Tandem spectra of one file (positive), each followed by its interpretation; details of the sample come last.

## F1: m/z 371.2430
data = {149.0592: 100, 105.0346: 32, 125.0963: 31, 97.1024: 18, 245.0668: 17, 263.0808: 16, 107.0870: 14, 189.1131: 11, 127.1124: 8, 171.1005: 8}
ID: Tentative composition C20H35O6+. This ion alone may not settle the call. Retention time: 6.2 min.
Peak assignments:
97.1024 C7H13+
105.0346 C7H5O+
107.0870 C8H11+
125.0963 C8H13O+
127.1124 C8H15O+
149.0592 C9H9O2+
171.1005 C9H15O3+
189.1131 C9H17O4+ (loss of C11H18O2)

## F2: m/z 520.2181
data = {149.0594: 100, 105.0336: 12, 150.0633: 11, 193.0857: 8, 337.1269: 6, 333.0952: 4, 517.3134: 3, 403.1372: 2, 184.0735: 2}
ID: C26H34NO10+; most likely C26H30O10 as [M+NH4]+. No structure assigned. Likely class: Benzene and substituted derivatives. A better scan would help confirm this. Retention time: 6.2 min.
Possible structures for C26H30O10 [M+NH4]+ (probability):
O=C(CCC(=O)OCCOCCOC(=O)c1ccccc1)OCCOCCOC(=O)c1ccccc1 (in silico) 0.21
something else 0.79
Peak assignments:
105.0336 C7H5O+
149.0594 C9H9O2+
193.0857 C11H13O3+
333.0952 C17H17O7+ (loss of C9H17NO3)
337.1269 C17H21O7+ (loss of C9H13NO3)

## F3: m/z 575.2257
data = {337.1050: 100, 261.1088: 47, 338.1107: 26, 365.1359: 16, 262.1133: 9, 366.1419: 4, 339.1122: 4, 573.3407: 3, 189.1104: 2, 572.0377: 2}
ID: Tentative composition C31H36NaO9+. Retention time: 6.3 min.
Peak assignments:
261.1088 C13H18NaO4+

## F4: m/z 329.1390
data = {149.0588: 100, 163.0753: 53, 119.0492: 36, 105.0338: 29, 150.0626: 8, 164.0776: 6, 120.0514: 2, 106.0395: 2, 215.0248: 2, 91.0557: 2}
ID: Tentatively 2-(2-benzoyloxyethoxy)ethyl 4-methylbenzoate, Cc1ccc(C(=O)OCCOCCOC(=O)c2ccccc2)cc1 (C19H20O5, [M+H]+). Retention time: 6.4 min.
Possible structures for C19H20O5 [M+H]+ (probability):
2-(2-benzoyloxyethoxy)ethyl 4-methylbenzoate, Cc1ccc(C(=O)OCCOCCOC(=O)c2ccccc2)cc1 0.62
something else 0.38
Peak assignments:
105.0338 C7H5O+
119.0492 C8H7O+
149.0588 C9H9O2+ (loss of C10H12O3)
163.0753 C10H11O2+ (loss of C9H10O3)

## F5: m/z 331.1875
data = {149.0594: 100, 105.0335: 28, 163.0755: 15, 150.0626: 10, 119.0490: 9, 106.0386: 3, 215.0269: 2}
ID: Tentatively 2-(2-heptoxyethoxy)ethyl benzoate, CCCCCCCOCCOCCOC(=O)c1ccccc1 (C18H28O4, [M+Na]+). Retention time: 6.4 min.
Possible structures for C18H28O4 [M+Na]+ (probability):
2-(2-heptoxyethoxy)ethyl benzoate, CCCCCCCOCCOCCOC(=O)c1ccccc1 0.58
something else 0.42
Peak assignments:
105.0335 C7H5O+
119.0490 C8H7O+
163.0755 C10H11O2+ (loss of C8H17NaO2)

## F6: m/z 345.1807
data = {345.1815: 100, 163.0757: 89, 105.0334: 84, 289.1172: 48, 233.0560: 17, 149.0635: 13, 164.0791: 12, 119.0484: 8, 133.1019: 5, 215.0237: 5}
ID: C15H31NaO5P+; most likely C15H31O5P as [M+Na]+. No structure assigned. A better scan would help confirm this. Retention time: 6.4 min.
Possible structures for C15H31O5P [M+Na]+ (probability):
butyl 3-dibutoxyphosphorylpropanoate, CCCCOC(=O)CCP(=O)(OCCCC)OCCCC 0.33
butyl 2-dibutoxyphosphorylpropanoate, CCCCOC(=O)C(C)P(=O)(OCCCC)OCCCC 0.05
something else 0.62
Peak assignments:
105.0334 C7H5O+
133.1019 C10H13+
163.0757 C10H11O2+ (loss of C5H20NaO3P)
233.0560 C7H15NaO5P+ (loss of C8H16)
289.1172 C11H23NaO5P+ (loss of C4H8)
345.1815 C15H31NaO5P+ (precursor)

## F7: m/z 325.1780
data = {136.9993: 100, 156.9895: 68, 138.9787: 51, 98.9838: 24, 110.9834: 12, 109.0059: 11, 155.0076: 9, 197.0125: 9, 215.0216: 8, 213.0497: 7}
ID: C14H30O6P+; most likely C14H29O6P as [M+H]+. No structure assigned. Retention time: 6.5 min.
Possible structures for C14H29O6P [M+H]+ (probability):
CCCCOC(=O)COP(=O)(OCCCC)OCCCC (in silico) 0.10
something else 0.90
Peak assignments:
98.9838 H4O4P+
109.0059 C2H6O3P+
110.9834 CH4O4P+
136.9993 C3H6O4P+ (loss of C11H24O2)
138.9787 C2H4O5P+ (loss of C12H26O)
156.9895 C2H6O6P+ (loss of C12H24)

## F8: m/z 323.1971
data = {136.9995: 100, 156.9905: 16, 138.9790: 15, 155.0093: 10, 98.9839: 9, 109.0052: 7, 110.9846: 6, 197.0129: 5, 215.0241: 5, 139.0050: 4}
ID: C15H32O5P+; most likely C15H31O5P as [M+H]+. No structure assigned. Likely class: Organic phosphonic acids and derivatives. Retention time: 6.5 min.
Possible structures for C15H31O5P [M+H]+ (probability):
butyl 3-dibutoxyphosphorylpropanoate, CCCCOC(=O)CCP(=O)(OCCCC)OCCCC 0.35
butyl 2-dibutoxyphosphorylpropanoate, CCCCOC(=O)C(C)P(=O)(OCCCC)OCCCC 0.07
something else 0.58
Peak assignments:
98.9839 H4O4P+
109.0052 C2H6O3P+
110.9846 CH4O4P+
136.9995 C3H6O4P+ (loss of C12H26O)
138.9790 C2H4O5P+ (loss of C13H28)
155.0093 C3H8O5P+ (loss of C12H24)

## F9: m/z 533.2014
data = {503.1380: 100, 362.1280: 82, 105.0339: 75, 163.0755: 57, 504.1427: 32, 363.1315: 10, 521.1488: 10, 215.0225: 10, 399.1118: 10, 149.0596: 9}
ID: Tentative composition C26H26FN8O4+. The call may need more than this one scan. Retention time: 6.6 min.
Possible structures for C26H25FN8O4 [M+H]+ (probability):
C#CCN(Cc1cc2c(=O)[nH]c(C)nc2cc1C)c1ccc(C(=O)NC(CCc2nn[nH]n2)C(=O)O)c(F)c1 0.50
something else 0.50

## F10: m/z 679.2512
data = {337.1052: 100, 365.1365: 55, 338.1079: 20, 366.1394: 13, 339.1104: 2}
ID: C38H40NaO10+; most likely C19H20O5 as [2M+Na]+. No structure assigned. This ion alone may not settle the call. Retention time: 6.6 min.

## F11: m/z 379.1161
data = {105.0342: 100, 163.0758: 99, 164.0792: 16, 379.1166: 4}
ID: C20H20NaO6+; most likely C20H20O6 as [M+Na]+. No structure assigned. Likely class: Benzene and substituted derivatives. A better scan would help confirm this. Retention time: 6.6 min.
Peak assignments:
105.0342 C7H5O+
163.0758 C10H11O2+
379.1166 C20H20NaO6+ (precursor)

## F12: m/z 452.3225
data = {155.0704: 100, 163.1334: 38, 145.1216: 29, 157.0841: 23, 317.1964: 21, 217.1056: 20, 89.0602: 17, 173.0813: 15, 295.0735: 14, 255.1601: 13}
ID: Tentatively Bis[2-(2-butoxyethoxy)ethyl] hexandioate, CCCCOCCOCCOC(=O)CCCCC(=O)OCCOCCOCCCC (C22H42O8, [M+NH4]+). Retention time: 6.7 min.
Possible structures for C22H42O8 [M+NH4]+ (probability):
Bis[2-(2-butoxyethoxy)ethyl] hexandioate, CCCCOCCOCCOC(=O)CCCCC(=O)OCCOCCOCCCC 0.67
bis[2-[2-(2-methylpropoxy)ethoxy]ethyl] hexanedioate, CC(C)COCCOCCOC(=O)CCCCC(=O)OCCOCCOCC(C)C 0.05
something else 0.28
Peak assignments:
89.0602 C4H9O2+
145.1216 C8H17O2+
155.0704 C8H11O3+
163.1334 C8H19O3+
173.0813 C8H13O4+
217.1056 C10H17O5+

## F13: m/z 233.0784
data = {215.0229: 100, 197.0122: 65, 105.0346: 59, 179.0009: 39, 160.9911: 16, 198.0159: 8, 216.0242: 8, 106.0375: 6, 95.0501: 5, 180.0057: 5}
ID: The ion is C11H14NaO4+. This ion alone may not settle the call. Some main peaks are unassigned, so the spectrum may be mixed. Retention time: 6.7 min.

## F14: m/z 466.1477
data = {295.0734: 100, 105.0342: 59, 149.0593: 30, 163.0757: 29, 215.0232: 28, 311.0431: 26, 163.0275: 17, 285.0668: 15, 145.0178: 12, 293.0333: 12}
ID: Ranked ion formulas (unconfirmed): C23H25NNaO8+, score 0.14. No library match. Retention time: 6.7 min.

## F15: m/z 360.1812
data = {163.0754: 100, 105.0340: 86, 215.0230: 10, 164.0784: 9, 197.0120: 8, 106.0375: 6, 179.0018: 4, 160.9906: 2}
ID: Tentatively Di(propylene glycol) dibenzoate, CC(COCC(C)OC(=O)c1ccccc1)OC(=O)c1ccccc1 (C20H22O5, [M+NH4]+). Likely class: Benzene and substituted derivatives. Retention time: 6.7 min.
Possible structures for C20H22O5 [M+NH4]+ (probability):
Di(propylene glycol) dibenzoate, CC(COCC(C)OC(=O)c1ccccc1)OC(=O)c1ccccc1 0.62
2-(2-benzoyloxypropoxy)propyl benzoate, CC(COC(=O)c1ccccc1)OCC(C)OC(=O)c1ccccc1 0.14
2-(1-benzoyloxypropan-2-yloxy)propyl benzoate, CC(COC(=O)c1ccccc1)OC(C)COC(=O)c1ccccc1 0.06
3-(3-benzoyloxypropoxy)propyl benzoate, O=C(OCCCOCCCOC(=O)c1ccccc1)c1ccccc1 0.04
something else 0.14
Peak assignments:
105.0340 C7H5O+
163.0754 C10H11O2+ (loss of C10H15NO3)

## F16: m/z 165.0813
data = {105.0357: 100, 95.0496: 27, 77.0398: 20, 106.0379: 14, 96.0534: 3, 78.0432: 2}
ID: Tentative composition C10H11O2+. What was isolated is the M+2 isotope of that ion. Retention time: 6.8 min.

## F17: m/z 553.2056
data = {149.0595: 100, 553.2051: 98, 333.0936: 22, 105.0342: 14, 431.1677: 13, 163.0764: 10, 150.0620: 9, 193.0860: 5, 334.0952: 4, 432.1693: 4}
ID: C28H34NaO10+; most likely C28H34O10 as [M+Na]+. No structure assigned. Retention time: 6.8 min.
Possible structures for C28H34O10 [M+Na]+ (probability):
bis[2-(2-benzoyloxyethoxy)ethyl] hexanedioate, O=C(CCCCC(=O)OCCOCCOC(=O)c1ccccc1)OCCOCCOC(=O)c1ccccc1 0.30
something else 0.70
Peak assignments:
105.0342 C7H5O+
149.0595 C9H9O2+
163.0764 C10H11O2+
553.2051 C28H34NaO10+ (precursor)

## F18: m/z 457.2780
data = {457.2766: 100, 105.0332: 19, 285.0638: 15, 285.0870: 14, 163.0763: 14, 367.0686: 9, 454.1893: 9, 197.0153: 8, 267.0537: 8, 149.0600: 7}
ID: Tentative composition C22H42NaO8+. This ion alone may not settle the call. Retention time: 6.8 min.

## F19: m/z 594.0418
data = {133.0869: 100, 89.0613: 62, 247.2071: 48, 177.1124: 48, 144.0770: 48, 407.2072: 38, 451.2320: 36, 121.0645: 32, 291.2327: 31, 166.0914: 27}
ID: Small ions: 89.0613 C4H9O2+. Formula: undetermined. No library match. Retention time: 6.9 min.

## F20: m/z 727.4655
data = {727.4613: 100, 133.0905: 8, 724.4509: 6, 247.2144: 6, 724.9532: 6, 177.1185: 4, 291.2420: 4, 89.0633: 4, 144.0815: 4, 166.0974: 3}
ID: Tentative composition C37H68NaO12+. This ion alone may not settle the call. Retention time: 7.0 min.

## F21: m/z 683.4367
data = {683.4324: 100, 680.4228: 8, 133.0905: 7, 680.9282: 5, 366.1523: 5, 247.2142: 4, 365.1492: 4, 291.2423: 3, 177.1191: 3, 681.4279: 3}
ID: Tentative composition C35H64NaO11+. A better scan would help confirm this. Retention time: 7.0 min.

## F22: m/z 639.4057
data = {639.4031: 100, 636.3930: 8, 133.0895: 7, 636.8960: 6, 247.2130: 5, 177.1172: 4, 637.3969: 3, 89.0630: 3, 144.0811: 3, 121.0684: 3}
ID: Tentative composition C33H60NaO10+. A better scan would help confirm this. Retention time: 7.0 min.

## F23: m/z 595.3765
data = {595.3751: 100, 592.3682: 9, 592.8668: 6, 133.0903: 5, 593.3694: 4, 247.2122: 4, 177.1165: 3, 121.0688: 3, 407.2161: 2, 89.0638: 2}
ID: Tentative composition C31H56NaO9+. A better scan would help confirm this. Retention time: 7.0 min.

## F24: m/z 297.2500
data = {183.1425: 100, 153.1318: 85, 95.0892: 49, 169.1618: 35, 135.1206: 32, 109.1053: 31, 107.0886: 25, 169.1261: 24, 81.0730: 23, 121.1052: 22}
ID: Formula: undetermined. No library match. Retention time: 7.1 min.

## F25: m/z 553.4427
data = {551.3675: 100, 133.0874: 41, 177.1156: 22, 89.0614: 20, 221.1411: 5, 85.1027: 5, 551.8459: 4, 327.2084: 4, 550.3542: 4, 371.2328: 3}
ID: Tentative composition C28H61N2O8+. This ion alone may not settle the call. Retention time: 7.3 min.

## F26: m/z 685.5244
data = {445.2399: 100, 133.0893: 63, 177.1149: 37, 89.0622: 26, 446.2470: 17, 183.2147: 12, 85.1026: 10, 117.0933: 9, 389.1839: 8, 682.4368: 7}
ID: Small ions: 85.1026 C6H13+. Formula: undetermined. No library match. Retention time: 7.5 min.

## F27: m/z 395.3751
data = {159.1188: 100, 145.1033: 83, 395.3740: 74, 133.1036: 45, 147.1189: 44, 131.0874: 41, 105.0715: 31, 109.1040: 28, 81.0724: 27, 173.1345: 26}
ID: Formula: undetermined. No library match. Retention time: 7.9 min.

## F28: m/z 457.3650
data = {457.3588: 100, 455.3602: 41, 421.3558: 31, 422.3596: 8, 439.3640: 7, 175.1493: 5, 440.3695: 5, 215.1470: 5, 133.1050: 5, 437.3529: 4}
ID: Formula: undetermined. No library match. Retention time: 8.0 min.

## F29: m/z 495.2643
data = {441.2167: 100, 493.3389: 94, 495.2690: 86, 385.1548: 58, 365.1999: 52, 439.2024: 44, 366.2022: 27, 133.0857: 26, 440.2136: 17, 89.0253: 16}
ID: Tentative composition C30H40O4P+. A better scan would help confirm this. Retention time: 8.1 min.
Possible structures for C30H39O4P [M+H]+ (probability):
tris(4-tert-butylphenyl) phosphate, CC(C)(C)c1ccc(OP(=O)(Oc2ccc(C(C)(C)C)cc2)Oc2ccc(C(C)(C)C)cc2)cc1 0.25
tris[4-(2-methylpropyl)phenyl] phosphate, CC(C)Cc1ccc(OP(=O)(Oc2ccc(CC(C)C)cc2)Oc2ccc(CC(C)C)cc2)cc1 0.09
Tris(tert-butylphenyl) phosphate, CC(C)(C)c1ccccc1OP(=O)(Oc1ccccc1C(C)(C)C)Oc1ccccc1C(C)(C)C 0.04
something else 0.62
Peak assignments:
385.1548 C22H26O4P+ (loss of C8H14)
439.2024 C26H32O4P+ (loss of C4H8)
441.2167 C26H34O4P+ (loss of C4H6)
495.2690 C30H40O4P+ (precursor)

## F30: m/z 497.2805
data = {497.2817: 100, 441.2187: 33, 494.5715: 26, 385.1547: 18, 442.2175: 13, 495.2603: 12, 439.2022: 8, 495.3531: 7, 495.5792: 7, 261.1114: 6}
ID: The ion is C28H43NaO4P+. This ion alone may not settle the call. Retention time: 8.2 min.

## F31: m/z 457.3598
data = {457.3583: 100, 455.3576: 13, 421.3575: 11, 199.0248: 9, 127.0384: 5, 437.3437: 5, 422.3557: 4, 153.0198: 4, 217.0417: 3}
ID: Tentative composition C30H47O3+. What was isolated is the M+2 isotope of that ion. Retention time: 8.2 min.

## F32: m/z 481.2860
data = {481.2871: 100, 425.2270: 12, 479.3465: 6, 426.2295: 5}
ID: Tentative composition C32H37N2O2+. A better scan would help confirm this. Retention time: 8.2 min.
Possible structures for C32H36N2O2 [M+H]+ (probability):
4-[4-(4-butoxyanilino)phenyl]-N-(4-butoxyphenyl)aniline, CCCCOc1ccc(Nc2ccc(-c3ccc(Nc4ccc(OCCCC)cc4)cc3)cc2)cc1 0.06
CCCCn1c2cc3c(=O)c4c(C)cc(C)cc4n(CCCC)c3cc2c(=O)c2c(C)cc(C)cc21 0.05
2,5,9-tributyl-12H-quinolino[2,3-b]acridine-7,14-dione, CCCCc1ccc2[nH]c3cc4c(=O)c5cc(CCCC)ccc5n(CCCC)c4cc3c(=O)c2c1 0.03
something else 0.86
Peak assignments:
425.2270 C28H29N2O2+ (loss of C4H8)
481.2871 C32H37N2O2+ (precursor)

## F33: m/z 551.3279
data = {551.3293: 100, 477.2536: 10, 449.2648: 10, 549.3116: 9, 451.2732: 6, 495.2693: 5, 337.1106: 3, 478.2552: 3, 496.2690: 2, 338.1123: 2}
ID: C33H44FN2O4+; most likely C33H43FN2O4 as [M+H]+. No structure assigned. A better scan would help confirm this. Retention time: 8.4 min.
Possible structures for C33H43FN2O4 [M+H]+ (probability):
Cc1nc2c(cc(C3CCC(C)(C)CC3)n2C)c(-c2cc(F)c3c(c2C)CCCO3)c1C(OC(C)(C)C)C(=O)O 0.27
something else 0.73
Peak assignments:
477.2536 C29H34FN2O3+ (loss of C4H10O)
495.2693 C29H36FN2O4+ (loss of C4H8)
551.3293 C33H44FN2O4+ (precursor)

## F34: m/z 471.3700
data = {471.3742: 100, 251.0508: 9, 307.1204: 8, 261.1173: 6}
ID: Tentative composition C27H51O6+. Retention time: 8.5 min.

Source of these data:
Source: Homo sapiens
Acquired on: maXis
Preparation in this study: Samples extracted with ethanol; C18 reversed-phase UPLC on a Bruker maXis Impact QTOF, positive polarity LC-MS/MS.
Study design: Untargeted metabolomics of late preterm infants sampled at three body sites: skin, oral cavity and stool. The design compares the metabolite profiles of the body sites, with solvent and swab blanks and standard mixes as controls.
Material: skin swab
Method: C18 RP-UPLC maXis Impact positive mode
Clinical group: healthy late preterm infant
Keywords: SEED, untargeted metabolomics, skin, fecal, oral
